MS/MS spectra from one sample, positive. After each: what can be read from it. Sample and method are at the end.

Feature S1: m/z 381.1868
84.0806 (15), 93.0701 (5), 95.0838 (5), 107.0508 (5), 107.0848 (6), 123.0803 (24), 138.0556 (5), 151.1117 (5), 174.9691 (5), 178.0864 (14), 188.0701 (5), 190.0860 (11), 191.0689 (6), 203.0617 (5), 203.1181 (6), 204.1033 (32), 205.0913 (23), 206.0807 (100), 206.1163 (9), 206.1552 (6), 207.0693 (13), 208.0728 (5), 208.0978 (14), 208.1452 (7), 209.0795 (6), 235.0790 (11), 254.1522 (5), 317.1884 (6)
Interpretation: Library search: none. No confident formula. Small ions: 151.1117 C10H15O+, 123.0803 C8H11O+, 107.0848 C8H11+, 84.0806 C5H10N+. Commonly read as 84.0806 (lysine or pipecolate immonium), though other structures fit. RT 151 s.

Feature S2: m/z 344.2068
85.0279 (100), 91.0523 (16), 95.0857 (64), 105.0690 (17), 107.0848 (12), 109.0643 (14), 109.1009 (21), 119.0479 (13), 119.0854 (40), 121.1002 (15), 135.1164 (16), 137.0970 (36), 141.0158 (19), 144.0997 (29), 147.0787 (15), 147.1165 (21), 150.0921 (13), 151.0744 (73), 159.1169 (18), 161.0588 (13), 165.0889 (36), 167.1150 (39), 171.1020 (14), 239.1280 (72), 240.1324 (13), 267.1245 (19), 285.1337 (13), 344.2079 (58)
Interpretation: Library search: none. No confident formula. Small ions: 147.1165 C11H15+, 135.1164 C10H15+, 121.1002 C9H13+, 119.0854 C9H11+, 109.1009 C8H13+, 109.0643 C7H9O+, 107.0848 C8H11+, 105.0690 C8H9+, 95.0857 C7H11+, 85.0279 C4H5O2+. RT 194 s.

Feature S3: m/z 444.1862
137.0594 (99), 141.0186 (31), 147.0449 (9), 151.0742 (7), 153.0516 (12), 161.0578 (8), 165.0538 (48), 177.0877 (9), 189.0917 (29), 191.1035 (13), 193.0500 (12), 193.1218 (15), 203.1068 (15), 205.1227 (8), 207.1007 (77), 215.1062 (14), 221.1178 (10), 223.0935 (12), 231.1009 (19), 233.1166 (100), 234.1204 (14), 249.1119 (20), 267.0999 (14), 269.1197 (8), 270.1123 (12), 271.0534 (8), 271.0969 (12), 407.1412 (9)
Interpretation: C20H30NO10+; most likely C20H26O10 as [M+NH4]+. No structure assigned. RT 208 s.
Fragment ions: m/z 137.0594 C8H9O2+ | m/z 141.0186 C6H5O4+ | m/z 151.0742 C9H11O2+ | m/z 165.0538 C9H9O3+ | m/z 193.1218 C12H17O2+ | m/z 207.1007 C12H15O3+ | m/z 215.1062 C14H15O2+ | m/z 221.1178 C16H15N+• | m/z 231.1009 C14H15O3+ | m/z 233.1166 C14H17O3+ | m/z 249.1119 C14H17O4+ (C6H13NO6 lost) | m/z 267.0999 C17H15O3+ (C3H15NO7 lost)

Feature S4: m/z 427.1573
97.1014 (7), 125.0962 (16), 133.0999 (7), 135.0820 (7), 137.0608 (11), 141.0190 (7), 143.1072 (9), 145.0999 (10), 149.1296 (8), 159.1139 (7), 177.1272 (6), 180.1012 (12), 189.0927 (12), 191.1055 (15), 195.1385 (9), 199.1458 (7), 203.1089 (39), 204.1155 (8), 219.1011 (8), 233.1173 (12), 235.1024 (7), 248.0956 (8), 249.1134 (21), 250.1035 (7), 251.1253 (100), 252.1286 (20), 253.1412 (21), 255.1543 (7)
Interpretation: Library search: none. No confident formula. Precursor loses C6H8O6 to 251.1253. Small ions: 145.0999 C11H13+, 133.0999 C10H13+, 125.0962 C8H13O+, 97.1014 C7H13+. RT 210 s.

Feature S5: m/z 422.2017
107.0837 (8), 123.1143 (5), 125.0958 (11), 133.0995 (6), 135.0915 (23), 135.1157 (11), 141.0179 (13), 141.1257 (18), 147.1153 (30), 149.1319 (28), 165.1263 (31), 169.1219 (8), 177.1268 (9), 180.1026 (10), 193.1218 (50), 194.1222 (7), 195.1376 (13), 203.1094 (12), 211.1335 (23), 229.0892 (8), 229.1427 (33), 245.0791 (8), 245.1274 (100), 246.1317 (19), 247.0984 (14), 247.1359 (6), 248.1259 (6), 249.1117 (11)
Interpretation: C18H32NO10+; most likely C18H28O10 as [M+NH4]+. No structure assigned. RT 210 s.

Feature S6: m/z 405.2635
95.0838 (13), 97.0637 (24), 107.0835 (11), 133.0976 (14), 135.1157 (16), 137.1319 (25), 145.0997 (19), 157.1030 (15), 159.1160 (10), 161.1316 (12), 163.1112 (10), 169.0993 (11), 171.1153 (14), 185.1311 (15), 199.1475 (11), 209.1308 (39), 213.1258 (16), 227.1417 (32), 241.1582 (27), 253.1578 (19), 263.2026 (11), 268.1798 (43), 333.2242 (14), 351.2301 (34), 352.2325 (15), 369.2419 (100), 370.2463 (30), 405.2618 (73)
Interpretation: [M+H]+ of C24H36O5; a weak lead is 7alpha,12alpha-dihydroxy-3-oxochol-4-en-24-oate, CC(CCC(=O)O)C1CCC2C3C(O)CC4=CC(=O)CCC4(C)C3CC(O)C12C or something close to it. RT 282 s.
Fragment ions: m/z 97.0637 C6H9O+ | m/z 135.1157 C10H15+ | m/z 137.1319 C10H17+ | m/z 145.0997 C11H13+ | m/z 159.1160 C12H15+ | m/z 161.1316 C12H17+ | m/z 163.1112 C11H15O+ | m/z 171.1153 C13H15+ | m/z 185.1311 C14H17+ | m/z 199.1475 C15H19+ | m/z 209.1308 C16H17+ (C8H20O5 lost) | m/z 213.1258 C15H17O+ (C9H20O4 lost) | m/z 227.1417 C16H19O+ (C8H18O4 lost) | m/z 241.1582 C17H21O+ (C7H16O4 lost) | m/z 268.1798 C19H24O+• | m/z 351.2301 C24H31O2+ (3 H2O lost) | m/z 369.2419 C24H33O3+ (2 H2O lost) | m/z 405.2618 C24H37O5+ (precursor)
Candidates for C24H36O5 [M+H]+, with the chance of each: 7alpha,12alpha-dihydroxy-3-oxochol-4-en-24-oate, CC(CCC(=O)O)C1CCC2C3C(O)CC4=CC(=O)CCC4(C)C3CC(O)C12C: 0.36 | 3alpha,12alpha-Dihydroxy-6-oxo-5beta-chol-7-en-24-oic Acid, CC(CCC(=O)O)C1CCC2C3=CC(=O)C4CC(O)CCC4(C)C3CC(O)C21C: 0.12 | none of these: 0.52

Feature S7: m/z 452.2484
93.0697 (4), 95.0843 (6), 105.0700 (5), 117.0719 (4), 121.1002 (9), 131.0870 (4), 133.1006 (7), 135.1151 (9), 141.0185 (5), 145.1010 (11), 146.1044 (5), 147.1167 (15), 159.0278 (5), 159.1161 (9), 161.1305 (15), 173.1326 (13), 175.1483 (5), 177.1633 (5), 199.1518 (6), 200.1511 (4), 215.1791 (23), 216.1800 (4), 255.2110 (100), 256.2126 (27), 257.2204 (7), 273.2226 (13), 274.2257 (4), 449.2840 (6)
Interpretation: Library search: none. No confident formula. Small ions: 159.1161 C12H15+, 147.1167 C11H15+, 145.1010 C11H13+, 133.1006 C10H13+, 121.1002 C9H13+, 95.0843 C7H11+. RT 285 s.

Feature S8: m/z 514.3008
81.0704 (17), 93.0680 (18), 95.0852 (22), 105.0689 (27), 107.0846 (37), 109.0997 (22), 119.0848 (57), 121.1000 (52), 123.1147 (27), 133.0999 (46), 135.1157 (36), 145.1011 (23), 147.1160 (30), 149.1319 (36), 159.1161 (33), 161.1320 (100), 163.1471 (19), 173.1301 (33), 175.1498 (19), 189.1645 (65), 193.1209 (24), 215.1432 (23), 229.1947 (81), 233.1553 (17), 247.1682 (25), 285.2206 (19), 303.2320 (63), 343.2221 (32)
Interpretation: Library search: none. No confident formula. Small ions: 163.1471 C12H19+, 161.1320 C12H17+, 159.1161 C12H15+, 149.1319 C11H17+, 147.1160 C11H15+, 145.1011 C11H13+, 135.1157 C10H15+, 133.0999 C10H13+, 121.1000 C9H13+, 119.0848 C9H11+, 107.0846 C8H11+, 105.0689 C8H9+, 95.0852 C7H11+. RT 315 s.

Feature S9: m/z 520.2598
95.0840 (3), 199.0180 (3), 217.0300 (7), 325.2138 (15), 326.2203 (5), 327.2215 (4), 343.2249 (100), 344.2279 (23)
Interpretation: Best ion formula, uncertain: C26H40NaO9+. The selected precursor is its M+1 isotope peak. RT 316 s.

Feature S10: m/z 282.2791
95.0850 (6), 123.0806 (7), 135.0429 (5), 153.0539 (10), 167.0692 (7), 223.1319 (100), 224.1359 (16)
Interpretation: Best ion formula, uncertain: C18H36NO+. This ion alone may not settle the call. Some main peaks are unassigned, so the spectrum may be mixed. RT 367 s.

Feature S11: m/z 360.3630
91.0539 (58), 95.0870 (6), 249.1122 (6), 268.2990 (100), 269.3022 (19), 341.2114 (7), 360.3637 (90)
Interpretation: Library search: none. Candidate ion formulas, none certain: C25H46N+ 0.41. Small ions: 91.0539 C7H7+. Commonly read as 91.0539 (benzyl or tropylium), though other structures fit. RT 476 s.

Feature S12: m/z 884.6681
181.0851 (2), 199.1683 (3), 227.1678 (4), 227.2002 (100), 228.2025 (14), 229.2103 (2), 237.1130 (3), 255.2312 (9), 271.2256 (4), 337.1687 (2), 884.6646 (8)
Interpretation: [M+NH4]+ of C46H90O14; probably CCCCCCCCCCCC(=O)OCCOCCOCCOCCOCCOCCOCCOCCOCCOCCOCCOC(=O)CCCCCCCCCCC or a near isomer. RT 575 s.
Fragment ions: m/z 227.2002 C14H27O2+ | m/z 255.2312 C16H31O2+ | m/z 884.6646 C46H94NO14+ (precursor)
Candidates for C46H90O14 [M+NH4]+, with the chance of each: CCCCCCCCCCCC(=O)OCCOCCOCCOCCOCCOCCOCCOCCOCCOCCOCCOC(=O)CCCCCCCCCCC: 0.78 | none of these: 0.22

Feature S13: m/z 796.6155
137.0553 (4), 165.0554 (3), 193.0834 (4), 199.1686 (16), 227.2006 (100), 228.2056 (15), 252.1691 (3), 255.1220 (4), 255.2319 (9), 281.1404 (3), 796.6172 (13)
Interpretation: [M+NH4]+ of C42H82O12; a weak lead is CCCCCCCCCCCC(=O)OCCOCCOCCOCCOCCOCCOCCOCCOCCOC(=O)CCCCCCCCCCC or something close to it. RT 580 s.
Fragment ions: m/z 199.1686 C12H23O2+ | m/z 227.2006 C14H27O2+ | m/z 255.1220 C13H19O5+ | m/z 255.2319 C16H31O2+ | m/z 796.6172 C42H86NO12+ (precursor)
Candidates for C42H82O12 [M+NH4]+, with the chance of each: CCCCCCCCCCCC(=O)OCCOCCOCCOCCOCCOCCOCCOCCOCCOC(=O)CCCCCCCCCCC: 0.58 | CCCCCCCCCCCCCC(=O)OCCOCCOCCOCCOCCOCCOCCOCCOCCOC(=O)CCCCCCCCC (in silico): 0.03 | none of these: 0.39

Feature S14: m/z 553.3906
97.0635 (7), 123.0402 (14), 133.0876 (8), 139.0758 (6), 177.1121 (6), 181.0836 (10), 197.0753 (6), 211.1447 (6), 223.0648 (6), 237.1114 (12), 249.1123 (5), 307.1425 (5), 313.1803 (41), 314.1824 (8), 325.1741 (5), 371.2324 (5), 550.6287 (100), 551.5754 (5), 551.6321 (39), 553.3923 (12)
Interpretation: Best ion formula, uncertain: C30H58NaO5S+. Some main peaks are unassigned, so the spectrum may be mixed. RT 594 s.

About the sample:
Organism: Homo sapiens
Instrument: maXis
Run details: material: urine; treatment: flash freeze
Study: Urine Storage Study 5.16.22
Tags: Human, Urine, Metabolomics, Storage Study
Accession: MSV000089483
